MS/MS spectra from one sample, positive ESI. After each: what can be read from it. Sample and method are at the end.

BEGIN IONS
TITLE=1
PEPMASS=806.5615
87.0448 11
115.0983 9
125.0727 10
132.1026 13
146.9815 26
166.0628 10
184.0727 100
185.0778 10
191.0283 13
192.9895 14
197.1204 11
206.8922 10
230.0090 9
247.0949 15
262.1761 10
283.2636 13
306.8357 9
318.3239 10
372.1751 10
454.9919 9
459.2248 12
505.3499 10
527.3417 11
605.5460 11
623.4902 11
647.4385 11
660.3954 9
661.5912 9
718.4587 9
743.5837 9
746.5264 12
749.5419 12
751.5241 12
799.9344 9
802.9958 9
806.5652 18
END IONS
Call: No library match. No formula scored well. Small ions: 87.0448 C4H7O2+. Retention 11.3 min.

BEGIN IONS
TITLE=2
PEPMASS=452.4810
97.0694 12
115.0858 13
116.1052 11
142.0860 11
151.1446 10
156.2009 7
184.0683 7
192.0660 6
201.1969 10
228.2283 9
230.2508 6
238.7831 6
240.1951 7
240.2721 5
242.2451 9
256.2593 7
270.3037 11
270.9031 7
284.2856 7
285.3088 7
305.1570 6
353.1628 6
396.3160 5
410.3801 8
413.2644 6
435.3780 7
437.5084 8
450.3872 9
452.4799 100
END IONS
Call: Best ion formula, uncertain: C30H62NO+. This scan alone may not settle the call. Retention 10.8 min.

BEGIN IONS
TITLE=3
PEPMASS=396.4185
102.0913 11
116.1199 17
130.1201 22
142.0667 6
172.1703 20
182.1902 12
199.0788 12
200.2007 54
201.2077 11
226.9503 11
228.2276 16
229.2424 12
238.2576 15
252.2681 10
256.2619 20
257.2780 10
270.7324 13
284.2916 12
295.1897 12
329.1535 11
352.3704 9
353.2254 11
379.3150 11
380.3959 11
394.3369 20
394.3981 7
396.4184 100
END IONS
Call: Best ion formula, uncertain: C26H54NO+. Retention 11.3 min.

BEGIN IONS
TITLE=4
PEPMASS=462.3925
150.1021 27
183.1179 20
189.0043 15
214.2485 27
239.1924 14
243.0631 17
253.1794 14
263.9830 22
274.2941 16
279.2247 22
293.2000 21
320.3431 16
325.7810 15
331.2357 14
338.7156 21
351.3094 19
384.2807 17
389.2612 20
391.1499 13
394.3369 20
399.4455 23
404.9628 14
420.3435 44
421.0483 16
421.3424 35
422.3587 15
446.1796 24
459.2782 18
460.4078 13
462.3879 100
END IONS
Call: Best ion formula, uncertain: C27H53NNaO3+. Another ion of the same compound would help confirm this. Much of the strong signal is not assigned to this ion. Retention 10.5 min.

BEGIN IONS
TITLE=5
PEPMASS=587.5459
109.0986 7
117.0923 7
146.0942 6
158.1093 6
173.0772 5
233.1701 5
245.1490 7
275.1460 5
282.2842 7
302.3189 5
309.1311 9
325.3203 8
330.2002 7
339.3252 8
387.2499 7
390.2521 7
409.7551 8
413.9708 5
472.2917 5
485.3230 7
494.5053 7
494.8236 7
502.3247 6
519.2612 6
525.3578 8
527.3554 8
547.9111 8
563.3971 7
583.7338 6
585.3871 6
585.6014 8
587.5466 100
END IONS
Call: Best ion formula, uncertain: C36H72N2NaO2+. Another ion of the same compound would help confirm this. Retention 10.8 min.

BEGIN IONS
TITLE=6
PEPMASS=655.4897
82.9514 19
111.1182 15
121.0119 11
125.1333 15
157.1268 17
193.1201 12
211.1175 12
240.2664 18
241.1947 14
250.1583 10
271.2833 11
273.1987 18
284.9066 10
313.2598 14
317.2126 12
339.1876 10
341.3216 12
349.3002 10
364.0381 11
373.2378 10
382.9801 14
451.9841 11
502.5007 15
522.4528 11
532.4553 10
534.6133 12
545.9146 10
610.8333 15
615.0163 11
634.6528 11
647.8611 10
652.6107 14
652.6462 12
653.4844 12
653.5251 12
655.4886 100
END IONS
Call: Best ion formula, uncertain: C39H68NaO6+. This spectrum alone may not be enough to confirm it. Much of the strong signal is not assigned to this ion. Retention 11.4 min.

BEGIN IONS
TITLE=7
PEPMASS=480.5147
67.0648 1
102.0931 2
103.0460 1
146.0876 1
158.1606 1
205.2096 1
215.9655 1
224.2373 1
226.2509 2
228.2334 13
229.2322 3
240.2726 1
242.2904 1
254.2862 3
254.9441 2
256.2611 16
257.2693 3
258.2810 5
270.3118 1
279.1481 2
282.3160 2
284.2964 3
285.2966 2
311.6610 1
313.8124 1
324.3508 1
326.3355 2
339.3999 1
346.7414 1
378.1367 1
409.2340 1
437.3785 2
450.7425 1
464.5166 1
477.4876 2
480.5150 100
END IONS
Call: Best ion formula, uncertain: C32H66NO+. Retention 10.6 min.

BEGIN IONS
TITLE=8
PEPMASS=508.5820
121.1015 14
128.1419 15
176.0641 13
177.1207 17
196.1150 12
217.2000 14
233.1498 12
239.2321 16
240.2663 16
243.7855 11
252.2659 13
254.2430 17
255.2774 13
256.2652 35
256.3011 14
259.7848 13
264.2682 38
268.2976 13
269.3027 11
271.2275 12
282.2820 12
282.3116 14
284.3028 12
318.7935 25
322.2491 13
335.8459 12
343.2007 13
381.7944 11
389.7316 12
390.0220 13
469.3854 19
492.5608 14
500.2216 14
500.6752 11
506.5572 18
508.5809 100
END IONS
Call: Best ion formula, uncertain: C35H74N+. Much of the strong signal is not assigned to this ion. Retention 11.4 min.

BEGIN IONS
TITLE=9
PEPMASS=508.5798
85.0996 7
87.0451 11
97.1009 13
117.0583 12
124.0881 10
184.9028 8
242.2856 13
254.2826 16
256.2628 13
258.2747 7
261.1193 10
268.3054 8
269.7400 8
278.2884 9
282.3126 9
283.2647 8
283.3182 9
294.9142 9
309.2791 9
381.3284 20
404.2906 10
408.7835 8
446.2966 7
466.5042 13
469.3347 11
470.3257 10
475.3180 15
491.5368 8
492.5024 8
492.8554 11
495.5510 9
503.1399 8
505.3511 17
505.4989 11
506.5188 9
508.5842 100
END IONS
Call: Best ion formula, uncertain: C35H74N+. This scan alone may not settle the call. Retention 10.7 min.

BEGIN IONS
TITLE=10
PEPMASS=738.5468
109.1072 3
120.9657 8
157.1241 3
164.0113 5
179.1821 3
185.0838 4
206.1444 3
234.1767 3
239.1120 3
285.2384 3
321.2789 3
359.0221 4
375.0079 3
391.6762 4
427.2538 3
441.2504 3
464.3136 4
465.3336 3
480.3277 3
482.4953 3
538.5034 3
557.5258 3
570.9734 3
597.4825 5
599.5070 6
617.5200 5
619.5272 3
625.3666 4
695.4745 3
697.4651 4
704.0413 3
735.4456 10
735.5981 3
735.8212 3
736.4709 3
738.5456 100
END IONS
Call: Best ion formula, uncertain: C40H77NNaO9+. Another ion of the same compound would help confirm this. Retention 10.7 min.

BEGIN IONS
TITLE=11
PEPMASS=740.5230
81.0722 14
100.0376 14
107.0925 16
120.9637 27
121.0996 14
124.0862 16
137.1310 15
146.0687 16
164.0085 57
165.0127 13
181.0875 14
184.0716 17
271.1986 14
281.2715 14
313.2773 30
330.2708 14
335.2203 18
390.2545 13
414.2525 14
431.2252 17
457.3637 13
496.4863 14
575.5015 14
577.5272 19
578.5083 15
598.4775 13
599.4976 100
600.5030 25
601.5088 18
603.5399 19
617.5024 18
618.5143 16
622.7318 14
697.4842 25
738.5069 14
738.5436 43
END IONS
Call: Best ion formula, uncertain: C41H75NO8P+. Retention 10.6 min.

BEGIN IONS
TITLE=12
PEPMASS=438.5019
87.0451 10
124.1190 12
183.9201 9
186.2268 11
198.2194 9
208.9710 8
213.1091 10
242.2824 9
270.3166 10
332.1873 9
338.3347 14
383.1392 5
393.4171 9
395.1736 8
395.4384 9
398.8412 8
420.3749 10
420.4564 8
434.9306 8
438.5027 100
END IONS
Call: Best ion formula, uncertain: C30H64N+. This scan alone may not settle the call. Retention 10.9 min.

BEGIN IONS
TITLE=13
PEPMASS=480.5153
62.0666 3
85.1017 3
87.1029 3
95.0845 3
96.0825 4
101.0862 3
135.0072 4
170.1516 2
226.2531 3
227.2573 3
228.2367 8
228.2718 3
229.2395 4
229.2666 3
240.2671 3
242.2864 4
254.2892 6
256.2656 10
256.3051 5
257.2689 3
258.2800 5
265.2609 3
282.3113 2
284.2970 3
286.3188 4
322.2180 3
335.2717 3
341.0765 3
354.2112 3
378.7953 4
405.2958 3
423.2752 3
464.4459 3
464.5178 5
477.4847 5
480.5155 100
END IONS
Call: Best ion formula, uncertain: C32H66NO+. This scan alone may not settle the call. Retention 11.2 min.

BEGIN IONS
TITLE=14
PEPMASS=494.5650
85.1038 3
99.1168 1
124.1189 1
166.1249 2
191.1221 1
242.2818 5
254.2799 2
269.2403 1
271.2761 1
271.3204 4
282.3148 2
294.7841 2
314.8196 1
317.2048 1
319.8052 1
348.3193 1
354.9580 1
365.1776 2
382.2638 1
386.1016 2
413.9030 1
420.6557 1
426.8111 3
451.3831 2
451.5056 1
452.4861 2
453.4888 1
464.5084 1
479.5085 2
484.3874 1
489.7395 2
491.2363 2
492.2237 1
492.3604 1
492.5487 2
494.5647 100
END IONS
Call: Best ion formula, uncertain: C34H72N+. Retention 11.1 min.

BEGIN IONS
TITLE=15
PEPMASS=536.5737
171.1919 3
186.1885 3
228.0870 3
240.1240 3
255.0798 3
264.2708 4 C18H34N+
267.2606 3
268.2955 5
270.3119 3
281.2939 5
282.2787 40 C18H36NO+
282.3155 7 C19H40N+
283.2813 9
283.3410 4
284.0876 3
284.2939 10 C18H38NO+
285.2943 8
290.7026 3
298.2650 3
299.3054 9
300.3087 5
311.2918 2
312.3237 3 C20H42NO+
381.8750 3
428.2769 2
430.9839 3
438.4523 3
459.2425 3
479.1600 4
486.5638 3
492.5449 3
497.5254 3
520.5311 3
521.2570 3
534.3773 3
536.5750 100 precursor
END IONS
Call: Best ion formula, uncertain: C36H74NO+. This spectrum alone may not be enough to confirm it. Retention 11.0 min.
Chance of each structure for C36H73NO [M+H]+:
  N-octadecyloctadecanamide, CCCCCCCCCCCCCCCCCCNC(=O)CCCCCCCCCCCCCCCCC (0.35)
  not listed (0.65)

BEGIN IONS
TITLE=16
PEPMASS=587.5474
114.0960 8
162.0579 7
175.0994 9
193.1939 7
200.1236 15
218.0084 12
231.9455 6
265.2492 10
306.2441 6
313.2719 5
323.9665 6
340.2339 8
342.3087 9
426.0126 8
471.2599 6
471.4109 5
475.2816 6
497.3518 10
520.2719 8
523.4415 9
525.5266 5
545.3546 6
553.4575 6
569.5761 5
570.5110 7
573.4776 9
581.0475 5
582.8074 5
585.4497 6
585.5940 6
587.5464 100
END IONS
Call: Best ion formula, uncertain: C36H72N2NaO2+. Another ion of the same compound would help confirm this. Retention 11.3 min.

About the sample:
Organism listed for the study: Homo sapiens
MS platform: maXis
Preparation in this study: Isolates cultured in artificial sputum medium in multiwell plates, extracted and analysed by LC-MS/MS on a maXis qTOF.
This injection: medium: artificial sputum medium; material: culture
Title: CF Strains ASM Media
